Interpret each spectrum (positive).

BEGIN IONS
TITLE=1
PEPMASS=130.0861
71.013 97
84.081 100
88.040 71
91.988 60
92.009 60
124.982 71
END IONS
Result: Precursor loses C3H6 to 88.040, CH2O2 to 84.081, C3H9N to 71.013. Likely formula C6H11NO2 ([M+H]+, ion C6H12NO2+). Likely class: Carboxylic acids and derivatives. Retention 31.1 min. CE 53.

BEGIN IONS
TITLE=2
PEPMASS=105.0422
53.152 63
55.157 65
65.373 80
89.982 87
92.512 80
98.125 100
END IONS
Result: Best ion formula, uncertain: C4H6N2Na+. Another ion of the same compound would help confirm this. Much of the strong signal is not assigned to this ion. Retention 31.1 min. CE 53.

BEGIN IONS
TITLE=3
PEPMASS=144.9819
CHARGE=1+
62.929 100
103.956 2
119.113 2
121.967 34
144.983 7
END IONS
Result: Reads as inorganic or metal-containing ion. Retention 31.1 min. CE 53.

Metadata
Organism: Rattus norvegicus
Instrument: Thermo Q Exactive Orbitrap
Preparation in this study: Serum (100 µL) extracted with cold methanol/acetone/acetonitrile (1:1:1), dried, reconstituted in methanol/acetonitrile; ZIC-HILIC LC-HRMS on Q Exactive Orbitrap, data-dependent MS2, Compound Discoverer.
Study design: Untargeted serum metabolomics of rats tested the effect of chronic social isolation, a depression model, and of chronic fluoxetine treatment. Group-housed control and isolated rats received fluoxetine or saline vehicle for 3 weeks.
Material: serum
Time: 3 weeks treatment
Health: control (group housed)
Treatment: fluoxetine
Dose: 15 mg/kg/day
Dataset: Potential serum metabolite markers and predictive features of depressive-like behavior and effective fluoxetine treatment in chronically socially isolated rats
